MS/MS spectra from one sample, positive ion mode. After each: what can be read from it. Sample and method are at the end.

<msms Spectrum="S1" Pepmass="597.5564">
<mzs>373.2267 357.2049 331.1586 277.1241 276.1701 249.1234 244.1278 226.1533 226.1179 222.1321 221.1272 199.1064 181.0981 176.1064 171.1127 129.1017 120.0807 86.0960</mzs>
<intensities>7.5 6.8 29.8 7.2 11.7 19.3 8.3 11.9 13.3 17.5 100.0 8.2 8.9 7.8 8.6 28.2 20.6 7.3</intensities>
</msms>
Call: Formula candidates: C36H73N2O4+ (score 0.31, explains 52%). Small ions: 171.1127 C8H15N2O2+, 129.1017 C6H13N2O+, 120.0807 C8H10N+, 86.0960 C5H12N+. Observed at 4.1 min.

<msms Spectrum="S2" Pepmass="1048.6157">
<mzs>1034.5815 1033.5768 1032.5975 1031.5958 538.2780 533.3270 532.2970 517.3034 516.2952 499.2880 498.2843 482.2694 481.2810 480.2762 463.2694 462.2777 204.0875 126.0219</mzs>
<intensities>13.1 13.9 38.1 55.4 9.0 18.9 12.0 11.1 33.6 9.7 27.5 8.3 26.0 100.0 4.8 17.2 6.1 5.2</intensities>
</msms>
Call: [2M+NH4]+ of C26H45NO7S; probably Taurocholic acid, CC(CCC(=O)NCCS(=O)(=O)O)C1CCC2C3C(O)CC4CC(O)CCC4(C)C3CC(O)C12C or a near isomer. Likely class: Steroids and steroid derivatives. This ion alone may not settle the call. Observed at 4.4 min.
Assigned peaks: 1032.5975 C52H92N2O14S2+• | 204.0875 C9H18NS2+ | 126.0219 C2H8NO3S+

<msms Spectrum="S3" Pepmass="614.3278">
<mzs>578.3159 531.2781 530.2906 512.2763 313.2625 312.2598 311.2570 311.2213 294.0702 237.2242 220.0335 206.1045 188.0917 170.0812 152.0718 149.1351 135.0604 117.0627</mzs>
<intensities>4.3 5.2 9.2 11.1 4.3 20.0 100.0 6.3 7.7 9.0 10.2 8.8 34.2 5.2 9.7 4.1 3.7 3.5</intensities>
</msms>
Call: Tentative composition C27H53NO12P+. Observed at 6.0 min.
Assigned peaks: 512.2763 C26H43NO7P+ | 311.2570 C19H35O3+ | 311.2213 C18H31O4+ | 188.0917 C8H14NO4+ | 170.0812 C8H12NO3+
Possible structures for C27H52NO12P [M+H]+ (probability): CCCCCCC=CCCCCCCCC(=O)OCC(O)COP(=O)(O)OCCNCC1(O)OCC(O)C(O)C1O (in silico) 0.09 | CCCCCCC=CCCCCCCCC(=O)OC(CO)COP(=O)(O)OCCNCC1(O)OCC(O)C(O)C1O (in silico) 0.04 | something else 0.87

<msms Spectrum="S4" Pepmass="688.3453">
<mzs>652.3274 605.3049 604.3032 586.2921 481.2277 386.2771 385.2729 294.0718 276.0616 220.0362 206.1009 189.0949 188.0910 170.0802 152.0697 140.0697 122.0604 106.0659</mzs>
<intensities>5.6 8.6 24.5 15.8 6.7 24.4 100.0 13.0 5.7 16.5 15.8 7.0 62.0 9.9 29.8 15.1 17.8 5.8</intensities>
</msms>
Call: Tentatively CCC=CCC=CCC=CCC=CCC=CCC=CCCC(=O)OC(CO)COP(=O)(O)OCCNCC1(O)OCC(O)C(O)C1O or a related isomer (C33H54NO12P, [M+H]+). Observed at 6.2 min.
Assigned peaks: 604.3032 C32H47NO8P+ loss of CH8O4 | 586.2921 C32H45NO7P+ | 385.2729 C25H37O3+ | 294.0718 C10H17NO7P+ | 276.0616 C10H15NO6P+ | 220.0362 C7H11NO5P+ | 206.1009 C8H16NO5+ | 188.0910 C8H14NO4+ | 170.0802 C8H12NO3+ | 152.0697 C8H10NO2+ | 140.0697 C7H10NO2+ | 122.0604 C7H8NO+
Possible structures for C33H54NO12P [M+H]+ (probability): CCC=CCC=CCC=CCC=CCC=CCC=CCCC(=O)OC(CO)COP(=O)(O)OCCNCC1(O)OCC(O)C(O)C1O 0.37 | CCC=CCC=CCC=CCC=CCC=CCC=CCCC(=O)OCC(O)COP(=O)(O)OCCNCC1(O)OCC(O)C(O)C1O 0.33 | something else 0.30

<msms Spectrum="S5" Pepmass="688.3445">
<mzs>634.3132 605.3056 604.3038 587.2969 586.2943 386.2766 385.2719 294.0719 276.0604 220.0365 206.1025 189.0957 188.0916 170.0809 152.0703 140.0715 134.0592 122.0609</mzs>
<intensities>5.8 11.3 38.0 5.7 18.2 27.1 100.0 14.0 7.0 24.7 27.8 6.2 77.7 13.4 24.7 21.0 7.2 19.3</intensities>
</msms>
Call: Tentatively CCC=CCC=CCC=CCC=CCC=CCC=CCCC(=O)OC(CO)COP(=O)(O)OCCNCC1(O)OCC(O)C(O)C1O or a related isomer (C33H54NO12P, [M+H]+). Observed at 6.2 min.
Assigned peaks: 634.3132 C33H49NO9P+ loss of 3 H2O | 604.3038 C32H47NO8P+ loss of CH8O4 | 294.0719 C10H17NO7P+ | 220.0365 C7H11NO5P+ | 206.1025 C8H16NO5+ | 188.0916 C8H14NO4+ | 170.0809 C8H12NO3+ | 152.0703 C8H10NO2+ | 134.0592 C8H8NO+
Possible structures for C33H54NO12P [M+H]+ (probability): CCC=CCC=CCC=CCC=CCC=CCC=CCCC(=O)OC(CO)COP(=O)(O)OCCNCC1(O)OCC(O)C(O)C1O 0.37 | CCC=CCC=CCC=CCC=CCC=CCC=CCCC(=O)OCC(O)COP(=O)(O)OCCNCC1(O)OCC(O)C(O)C1O 0.33 | something else 0.30

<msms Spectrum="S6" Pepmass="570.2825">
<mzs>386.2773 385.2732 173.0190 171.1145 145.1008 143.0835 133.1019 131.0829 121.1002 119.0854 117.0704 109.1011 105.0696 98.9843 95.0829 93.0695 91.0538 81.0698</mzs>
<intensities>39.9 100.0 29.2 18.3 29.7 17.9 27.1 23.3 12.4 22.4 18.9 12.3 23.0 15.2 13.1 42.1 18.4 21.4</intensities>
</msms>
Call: Tentatively the lipid LPS 22:6 (C28H44NO9P, [M+H]+). A better scan would help confirm this. Observed at 6.3 min.
Assigned peaks: 385.2732 C25H37O3+ | 145.1008 C11H13+ | 121.1002 C9H13+ | 119.0854 C9H11+ | 117.0704 C9H9+ | 109.1011 C8H13+ | 105.0696 C8H9+ | 98.9843 H4O4P+ | 93.0695 C7H9+ | 91.0538 C7H7+ | 81.0698 C6H9+

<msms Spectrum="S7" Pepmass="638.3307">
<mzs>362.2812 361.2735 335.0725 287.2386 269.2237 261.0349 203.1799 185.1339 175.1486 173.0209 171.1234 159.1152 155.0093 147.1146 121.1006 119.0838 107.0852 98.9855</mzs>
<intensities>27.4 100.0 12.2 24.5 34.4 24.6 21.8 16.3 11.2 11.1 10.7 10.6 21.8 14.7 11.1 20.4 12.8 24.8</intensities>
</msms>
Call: Small ions: 171.1234 C7H15N4O+, 121.1006 C9H13+, 107.0852 C8H11+. Observed at 6.3 min.

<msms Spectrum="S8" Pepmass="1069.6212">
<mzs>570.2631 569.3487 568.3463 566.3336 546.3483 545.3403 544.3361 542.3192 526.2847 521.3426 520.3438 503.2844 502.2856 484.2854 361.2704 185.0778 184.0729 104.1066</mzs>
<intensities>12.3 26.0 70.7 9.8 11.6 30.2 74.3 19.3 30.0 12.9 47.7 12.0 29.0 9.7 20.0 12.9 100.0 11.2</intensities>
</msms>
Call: Small ions: 104.1066 C5H14NO+. Observed at 6.4 min.

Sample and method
Species: Mus musculus
Mass spectrometer: maXis
Study design: Mouse liver extracts from antibiotic-treated mice that were gavaged with bile acids (glycocholic, taurocholic and amino acid-conjugated cholic acids). The study looks at bile acid conjugates in the liver.
Treatment: antibiotics and bile acid gavage
Material: liver
Title: Antibiotic Mice Liver data
MassIVE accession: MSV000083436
